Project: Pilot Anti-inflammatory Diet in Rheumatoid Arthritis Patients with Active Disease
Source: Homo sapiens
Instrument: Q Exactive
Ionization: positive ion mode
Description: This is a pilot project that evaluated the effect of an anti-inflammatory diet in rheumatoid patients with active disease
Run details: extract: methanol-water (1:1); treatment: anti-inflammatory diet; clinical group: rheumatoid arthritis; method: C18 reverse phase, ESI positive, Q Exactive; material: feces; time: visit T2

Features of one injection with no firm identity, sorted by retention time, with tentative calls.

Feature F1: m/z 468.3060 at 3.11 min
over 30% at m/z 110.0716 [C5H8N3+] 156.0768 [C6H10N3O2+].
5 to 30% at m/z 70.0658 [C4H8N+] 72.0814 [C4H10N+] 84.0448 [C4H6NO+] 84.0814 [C5H10N+] 86.0970 [C5H12N+] 89.0600 91.9189 120.0812 [C8H10N+] 124.0831 136.0747 156.8997 183.1459 299.1401 320.2290 326.6706 326.9164 343.1660 344.1734 468.3058 [C24H42N3O6+ (precursor)].
up to 5% at m/z 60.0089 [CH2NO2+].
Interpretation: Likely formula C24H41N3O6 ([M+H]+, ion C24H42N3O6+). Class: Carboxylic acids and derivatives. A better scan would help confirm this.

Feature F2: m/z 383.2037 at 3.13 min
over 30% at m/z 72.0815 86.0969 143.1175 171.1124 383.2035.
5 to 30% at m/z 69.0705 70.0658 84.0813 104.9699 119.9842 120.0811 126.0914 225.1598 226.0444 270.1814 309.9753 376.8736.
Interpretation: Fragments with one fitting formula: 120.0811 C8H10N+, 86.0969 C5H12N+, 84.0813 C5H10N+, 72.0815 C4H10N+, 70.0658 C4H8N+, 69.0705 C5H9+.

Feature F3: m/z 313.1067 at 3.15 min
over 30% at m/z 253.0860 [C16H13O3+] 267.1012 [C17H15O3+] 295.0964 [C18H15O4+] 313.1071 [C18H17O5+ (precursor)].
5 to 30% at m/z 221.0964 [C16H13O+] 225.0911 [C15H13O2+] 249.0914 [C17H13O2+] 277.0857 [C18H13O3+].
up to 5% at m/z 55.0549 70.0655 83.0860 84.0815 86.0967 120.0811 126.0916 179.0661 204.0437 207.0811 211.0756 223.0750 239.1053 271.0966 [C16H15O4+] 306.1293.
Interpretation: Likely formula C18H16O5 ([M+H]+, ion C18H17O5+).

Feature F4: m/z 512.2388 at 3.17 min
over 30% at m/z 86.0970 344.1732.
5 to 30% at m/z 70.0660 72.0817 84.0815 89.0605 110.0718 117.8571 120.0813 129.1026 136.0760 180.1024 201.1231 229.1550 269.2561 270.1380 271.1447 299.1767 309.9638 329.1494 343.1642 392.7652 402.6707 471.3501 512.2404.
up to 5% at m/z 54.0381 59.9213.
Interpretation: Fragments with one fitting formula: 136.0760 C8H10NO+, 129.1026 C6H13N2O+, 120.0813 C8H10N+, 89.0605 C4H9O2+, 86.0970 C5H12N+, 84.0815 C5H10N+, 72.0817 C4H10N+, 70.0660 C4H8N+. Ranked ion formulas (unconfirmed): C27H34N3O7+, score 0.26.

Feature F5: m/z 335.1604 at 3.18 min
over 30% at m/z 210.1125 [C11H16NO3+] 257.1283 [C15H17N2O2+] 303.1340 [C16H19N2O4+].
5 to 30% at m/z 83.0861 [C6H11+] 98.9846 126.0915 [C7H12NO+] 150.0916 [C9H12NO+] 166.0865 [C9H12NO2+] 192.1020 [C11H14NO2+] 229.1336 [C14H17N2O+] 259.1446 [C15H19N2O2+] 285.1231 [C16H17N2O3+].
up to 5% at m/z 55.0550 69.0706 84.0816 86.0969 95.0859 122.0966 124.0761 136.0752 153.0451 180.1020 243.1129 282.2807 320.0750.
Interpretation: Likely formula C17H22N2O5 ([M+H]+, ion C17H23N2O5+). A better scan would help confirm this.

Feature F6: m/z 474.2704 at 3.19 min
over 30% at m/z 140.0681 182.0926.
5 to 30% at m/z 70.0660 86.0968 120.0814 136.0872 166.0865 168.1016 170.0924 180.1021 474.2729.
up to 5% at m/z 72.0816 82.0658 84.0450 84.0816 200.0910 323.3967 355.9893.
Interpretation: Fragments with one fitting formula: 170.0924 C7H12N3O2+, 136.0872 C7H10N3+, 120.0814 C8H10N+, 86.0968 C5H12N+, 70.0660 C4H8N+.

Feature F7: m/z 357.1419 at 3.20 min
over 30% at m/z 281.1260 [C15H18N2NaO2+] 325.1158 [C16H18N2NaO4+] 357.1417 [C17H22N2NaO5+ (precursor)].
5 to 30% at m/z 232.0944 [C11H15NNaO3+].
up to 5% at m/z 83.0862 86.0971 126.0915 204.0663 299.1357.
Interpretation: Likely formula C17H22N2O5 ([M+Na]+, ion C17H22N2NaO5+).

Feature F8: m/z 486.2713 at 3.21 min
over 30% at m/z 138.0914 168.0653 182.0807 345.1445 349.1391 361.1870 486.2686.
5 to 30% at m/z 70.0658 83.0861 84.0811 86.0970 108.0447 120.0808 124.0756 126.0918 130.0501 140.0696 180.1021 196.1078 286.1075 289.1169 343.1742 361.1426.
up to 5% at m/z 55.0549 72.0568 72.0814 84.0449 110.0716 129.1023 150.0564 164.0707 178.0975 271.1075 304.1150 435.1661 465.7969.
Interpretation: Fragments with one fitting formula: 130.0501 C5H8NO3+, 126.0918 C7H12NO+, 120.0808 C8H10N+, 108.0447 C6H6NO+, 86.0970 C5H12N+, 84.0811 C5H10N+, 83.0861 C6H11+, 70.0658 C4H8N+.

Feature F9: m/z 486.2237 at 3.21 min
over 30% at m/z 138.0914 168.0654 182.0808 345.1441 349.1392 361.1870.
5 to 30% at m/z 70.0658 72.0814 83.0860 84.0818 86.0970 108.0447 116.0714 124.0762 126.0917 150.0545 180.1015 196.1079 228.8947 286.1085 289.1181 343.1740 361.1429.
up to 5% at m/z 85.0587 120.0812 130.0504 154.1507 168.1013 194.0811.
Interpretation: Fragments with one fitting formula: 126.0917 C7H12NO+, 124.0762 C7H10NO+, 116.0714 C5H10NO2+, 108.0447 C6H6NO+, 86.0970 C5H12N+, 83.0860 C6H11+, 72.0814 C4H10N+, 70.0658 C4H8N+.

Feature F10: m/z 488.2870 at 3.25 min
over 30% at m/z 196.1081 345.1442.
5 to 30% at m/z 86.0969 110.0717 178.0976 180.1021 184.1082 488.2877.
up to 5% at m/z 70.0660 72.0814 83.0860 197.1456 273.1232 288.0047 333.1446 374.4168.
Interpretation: Fragments with one fitting formula: 86.0969 C5H12N+.

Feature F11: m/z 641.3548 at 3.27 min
over 30% at m/z 150.0916 [C9H12NO+] 168.1019 [C9H14NO2+] 178.0865 [C10H12NO2+] 275.1756 [C16H23N2O2+] 303.1706 [C17H23N2O3+] 321.1805 [C17H25N2O4+] 484.2451 [C26H34N3O6+].
5 to 30% at m/z 55.0550 [C4H7+] 70.0659 [C4H8N+] 72.0814 [C4H10N+] 83.0861 [C6H11+] 84.0449 [C4H6NO+] 84.0812 [C5H10N+] 86.0968 [C5H12N+] 108.0812 [C7H10N+] 120.0808 [C8H10N+] 126.0916 [C7H12NO+] 129.1026 [C6H13N2O+] 166.0857 [C9H12NO2+] 180.1018 [C10H14NO2+] 194.0806 196.0970 [C10H14NO3+] 204.0639 270.1614 [C16H20N3O+] 282.8438 293.1859 [C16H25N2O3+] 439.2220 [C25H31N2O5+] 466.2315 [C23H34N2O8+•] 498.2587 [C27H36N3O6+].
up to 5% at m/z 60.9929 [CHO3+].
Interpretation: Ion formula probably C34H49N4O8+. Another ion of the same compound would help confirm this.

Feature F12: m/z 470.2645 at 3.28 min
over 30% at m/z 345.1809 [C19H25N2O4+] 470.2653 [C26H36N3O5+ (precursor)].
5 to 30% at m/z 83.0861 [C6H11+] 126.0916 [C7H12NO+] 166.0863 [C9H12NO2+] 180.1018 [C10H14NO2+] 301.1547 [C17H21N2O3+] 345.1449 [C18H21N2O5+].
up to 5% at m/z 55.0545 124.0753 178.0860 194.0810 272.1511 285.1597 [C17H21N2O2+] 303.1708 344.1726.
Interpretation: Ion formula probably C26H36N3O5+. May be an in-source fragment.

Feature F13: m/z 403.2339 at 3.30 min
over 30% at m/z 168.1020 [C9H14NO2+] 293.1861 [C16H25N2O3+].
5 to 30% at m/z 108.0811 [C7H10N+] 111.0558 [C5H7N2O+] 126.0914 [C7H12NO+] 150.0916 [C9H12NO+] 180.1019 [C10H14NO2+] 275.1746 [C16H23N2O2+] 403.2326 [C21H31N4O4+ (precursor)].
up to 5% at m/z 55.0551 70.0658 74.0608 83.0861 [C6H11+] 84.0813 86.0970.
Interpretation: Ion formula probably C21H31N4O4+.

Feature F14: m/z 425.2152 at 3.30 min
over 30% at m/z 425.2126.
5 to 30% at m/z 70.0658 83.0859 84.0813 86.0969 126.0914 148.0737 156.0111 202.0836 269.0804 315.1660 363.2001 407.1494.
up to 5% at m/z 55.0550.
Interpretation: Fragments with one fitting formula: 86.0969 C5H12N+, 84.0813 C5H10N+, 83.0859 C6H11+, 70.0658 C4H8N+, 55.0550 C4H7+.

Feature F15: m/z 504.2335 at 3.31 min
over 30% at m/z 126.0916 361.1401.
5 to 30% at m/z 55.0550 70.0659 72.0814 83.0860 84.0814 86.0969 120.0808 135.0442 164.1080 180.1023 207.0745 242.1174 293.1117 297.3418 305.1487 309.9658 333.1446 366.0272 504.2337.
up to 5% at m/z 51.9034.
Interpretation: Fragments with one fitting formula: 164.1080 C10H14NO+, 126.0916 C7H12NO+, 120.0808 C8H10N+, 86.0969 C5H12N+, 84.0814 C5H10N+, 83.0860 C6H11+, 72.0814 C4H10N+, 70.0659 C4H8N+, 55.0550 C4H7+. Ranked ion formulas (unconfirmed): C25H34N3O8+, score 0.20.
